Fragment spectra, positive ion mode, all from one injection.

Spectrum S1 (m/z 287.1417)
129.104|233, 130.067|191
168.081|199 = C12H10N+ loss of C4H9NO3, 170.097|1000 = C12H12N+ loss of C4H7NO3
180.079|419 = C10H12O3+•, 186.094|293
198.094|193, 210.093|299 = C14H12NO+ loss of C2H7NO2
216.103|473 = C13H14NO2+ loss of C3H5NO, 226.092|194
Result: Tentative composition C16H19N2O3+. It comes off at 171 s.

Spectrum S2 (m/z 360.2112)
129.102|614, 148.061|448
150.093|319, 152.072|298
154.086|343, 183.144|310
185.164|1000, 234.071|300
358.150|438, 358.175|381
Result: Unknown. It comes off at 50 s.

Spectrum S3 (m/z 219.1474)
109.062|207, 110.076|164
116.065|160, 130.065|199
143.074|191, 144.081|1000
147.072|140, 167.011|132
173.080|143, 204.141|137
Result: By mass alone: 130.065 C9H8N+. It comes off at 104 s.

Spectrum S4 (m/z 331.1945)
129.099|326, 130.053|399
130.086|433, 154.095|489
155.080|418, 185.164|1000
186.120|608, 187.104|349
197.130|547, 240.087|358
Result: No confident match or formula. It comes off at 51 s.

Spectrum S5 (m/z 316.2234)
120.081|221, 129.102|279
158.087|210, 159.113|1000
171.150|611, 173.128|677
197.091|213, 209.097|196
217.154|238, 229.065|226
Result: By mass alone: 171.150 C9H19N2O+, 120.081 C8H10N+. Tentative formulas, best first: C15H30N3O4+ (score 0.11, explains 53%). It comes off at 126 s.

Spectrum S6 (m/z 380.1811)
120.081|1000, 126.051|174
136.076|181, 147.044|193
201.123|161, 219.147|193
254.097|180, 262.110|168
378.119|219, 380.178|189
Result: By mass alone: 120.081 C8H10N+. It comes off at 89 s.

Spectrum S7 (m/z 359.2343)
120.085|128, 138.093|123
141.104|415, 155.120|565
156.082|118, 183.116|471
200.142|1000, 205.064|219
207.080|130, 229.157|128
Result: By mass alone: 156.082 C11H10N+. It comes off at 201 s.

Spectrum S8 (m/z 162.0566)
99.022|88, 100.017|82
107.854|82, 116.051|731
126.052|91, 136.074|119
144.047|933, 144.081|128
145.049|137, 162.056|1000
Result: Tentative composition C9H8NO2+. It comes off at 178 s.

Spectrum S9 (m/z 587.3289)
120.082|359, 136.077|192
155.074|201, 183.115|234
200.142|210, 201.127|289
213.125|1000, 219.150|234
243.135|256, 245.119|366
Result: By mass alone: 136.077 C8H10NO+. It comes off at 203 s.

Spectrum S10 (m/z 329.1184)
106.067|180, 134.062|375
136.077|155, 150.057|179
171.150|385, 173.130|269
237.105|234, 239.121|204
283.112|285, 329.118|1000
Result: Mass differences fit CH2O2 to 283.112. By mass alone: 171.150 C9H19N2O+. It comes off at 193 s.

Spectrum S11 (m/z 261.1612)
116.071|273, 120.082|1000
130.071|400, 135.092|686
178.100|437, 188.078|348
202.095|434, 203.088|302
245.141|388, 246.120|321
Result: Tentative composition C15H21N2O2+. Much of the strong signal is not assigned to this ion. It comes off at 161 s.

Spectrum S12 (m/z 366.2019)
120.081|1000 = C8H10N+, 121.089|299 = C8H11N+•
130.088|596, 136.076|567 = C8H10NO+
137.078|319, 183.076|246 = C8H11N2O3+ loss of C10H17NO2
192.101|291 = C11H14NO2+ loss of C7H14N2O3, 218.076|435 = C7H12N3O5+ loss of C11H16
219.145|311, 259.101|285
Result: Tentative composition C18H28N3O5+. This scan alone may not settle the call. It comes off at 122 s.
Structure candidates for C18H27N3O5 [M+H]+, most likely first: Tyr-Ala-Leu, CC(C)CC(NC(=O)C(C)NC(=O)C(N)Cc1ccc(O)cc1)C(=O)O 10% | Tyr-Leu-Ala, CC(C)CC(NC(=O)C(N)Cc1ccc(O)cc1)C(=O)NC(C)C(=O)O 9% | Tyr-Ile-Ala, CCC(C)C(NC(=O)C(N)Cc1ccc(O)cc1)C(=O)NC(C)C(=O)O 4% | Leu-Tyr-Ala, CC(C)CC(N)C(=O)NC(Cc1ccc(O)cc1)C(=O)NC(C)C(=O)O 4% | Ile-Tyr-Ala, CCC(C)C(N)C(=O)NC(Cc1ccc(O)cc1)C(=O)NC(C)C(=O)O 4% | something else 69%

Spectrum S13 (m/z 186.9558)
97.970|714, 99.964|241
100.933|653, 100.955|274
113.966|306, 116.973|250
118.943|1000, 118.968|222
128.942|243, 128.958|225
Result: Mass differences fit C3H2O3 to 100.955. It comes off at 31 s.

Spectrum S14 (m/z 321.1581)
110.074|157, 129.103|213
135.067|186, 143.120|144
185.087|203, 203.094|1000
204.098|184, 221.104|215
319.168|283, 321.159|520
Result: By mass alone: 129.103 C6H13N2O+. It comes off at 167 s.

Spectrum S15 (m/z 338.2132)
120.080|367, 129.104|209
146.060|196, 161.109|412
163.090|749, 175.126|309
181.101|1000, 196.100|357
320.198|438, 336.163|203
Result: By mass alone: 120.080 C8H10N+. It comes off at 224 s.

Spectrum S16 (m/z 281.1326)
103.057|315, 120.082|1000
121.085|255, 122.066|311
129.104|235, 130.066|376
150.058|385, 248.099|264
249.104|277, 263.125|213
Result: C14H21N2O2S+; most likely C14H20N2O2S as [M+H]+. No structure assigned. It comes off at 194 s.

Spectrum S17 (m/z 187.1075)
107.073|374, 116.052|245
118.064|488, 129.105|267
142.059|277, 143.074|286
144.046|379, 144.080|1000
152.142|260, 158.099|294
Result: Unknown. It comes off at 94 s.

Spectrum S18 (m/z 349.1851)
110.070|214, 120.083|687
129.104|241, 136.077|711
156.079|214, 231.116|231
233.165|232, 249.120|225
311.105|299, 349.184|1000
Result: By mass alone: 136.077 C8H10NO+. It comes off at 173 s.

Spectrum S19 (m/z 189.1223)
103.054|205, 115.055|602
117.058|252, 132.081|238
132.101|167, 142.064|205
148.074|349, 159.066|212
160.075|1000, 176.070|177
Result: No annotation. It comes off at 38 s.

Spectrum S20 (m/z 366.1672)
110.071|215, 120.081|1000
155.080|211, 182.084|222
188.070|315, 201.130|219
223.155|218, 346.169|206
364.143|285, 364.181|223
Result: By mass alone: 120.081 C8H10N+. It comes off at 59 s.

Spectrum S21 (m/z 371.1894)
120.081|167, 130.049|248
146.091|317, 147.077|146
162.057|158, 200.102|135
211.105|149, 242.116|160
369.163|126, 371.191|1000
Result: By mass alone: 120.081 C8H10N+. It comes off at 50 s.

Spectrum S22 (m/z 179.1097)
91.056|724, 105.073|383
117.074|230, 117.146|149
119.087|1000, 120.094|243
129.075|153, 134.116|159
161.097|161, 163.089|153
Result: No annotation. It comes off at 215 s.

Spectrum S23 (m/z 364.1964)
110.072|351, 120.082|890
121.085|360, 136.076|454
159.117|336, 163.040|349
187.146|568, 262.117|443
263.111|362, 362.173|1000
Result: By mass alone: 159.117 C12H15+, 120.082 C8H10N+. It comes off at 150 s.

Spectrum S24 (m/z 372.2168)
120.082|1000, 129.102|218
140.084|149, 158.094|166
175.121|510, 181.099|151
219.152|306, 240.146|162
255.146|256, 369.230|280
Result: By mass alone: 120.082 C8H10N+. It comes off at 167 s.

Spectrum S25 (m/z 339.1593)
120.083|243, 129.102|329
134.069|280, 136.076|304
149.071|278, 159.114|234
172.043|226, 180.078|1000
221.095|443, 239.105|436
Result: No confident match or formula. It comes off at 144 s.

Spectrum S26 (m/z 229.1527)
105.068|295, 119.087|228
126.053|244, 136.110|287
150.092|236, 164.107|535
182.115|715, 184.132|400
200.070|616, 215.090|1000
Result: Not annotated. It comes off at 43 s.

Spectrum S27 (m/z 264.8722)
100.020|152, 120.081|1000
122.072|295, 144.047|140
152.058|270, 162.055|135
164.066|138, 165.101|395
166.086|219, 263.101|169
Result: Unassigned. It comes off at 32 s.

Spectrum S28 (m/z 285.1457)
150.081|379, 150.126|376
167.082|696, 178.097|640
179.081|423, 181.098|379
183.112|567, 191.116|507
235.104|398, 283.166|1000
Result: No confident match or formula. It comes off at 60 s.

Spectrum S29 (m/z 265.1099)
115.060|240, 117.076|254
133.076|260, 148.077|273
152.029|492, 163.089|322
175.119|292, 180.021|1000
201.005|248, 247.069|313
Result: No confident match or formula. It comes off at 214 s.

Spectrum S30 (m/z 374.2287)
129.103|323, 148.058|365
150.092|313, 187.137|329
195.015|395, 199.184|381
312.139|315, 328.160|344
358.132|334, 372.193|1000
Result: By mass alone: 129.103 C6H13N2O+. It comes off at 106 s.

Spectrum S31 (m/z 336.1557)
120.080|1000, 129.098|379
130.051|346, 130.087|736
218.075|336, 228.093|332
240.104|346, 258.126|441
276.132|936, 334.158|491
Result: Mass differences fit C2H4O2 to 276.132. By mass alone: 130.051 C5H8NO3+. It comes off at 60 s.

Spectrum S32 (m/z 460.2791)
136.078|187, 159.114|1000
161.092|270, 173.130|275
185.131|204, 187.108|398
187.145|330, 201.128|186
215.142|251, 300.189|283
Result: By mass alone: 161.092 C6H13N2O3+. It comes off at 157 s.

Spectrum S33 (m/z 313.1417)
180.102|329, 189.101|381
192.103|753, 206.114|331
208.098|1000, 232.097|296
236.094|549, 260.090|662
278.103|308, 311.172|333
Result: Mass differences fit H2O + NH3 to 278.103. It comes off at 107 s.

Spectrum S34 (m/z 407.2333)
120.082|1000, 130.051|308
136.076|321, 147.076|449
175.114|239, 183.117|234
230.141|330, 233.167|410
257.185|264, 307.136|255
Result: By mass alone: 147.076 C5H11N2O3+, 136.076 C8H10NO+, 130.051 C5H8NO3+, 120.082 C8H10N+. It comes off at 158 s.

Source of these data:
Source: Homo sapiens
Mass spectrometer: maXis
Study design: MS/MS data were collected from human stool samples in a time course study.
Method: maXis instrument, MS/MS
Material: stool
Data set: Human Stool Study from Human Stool
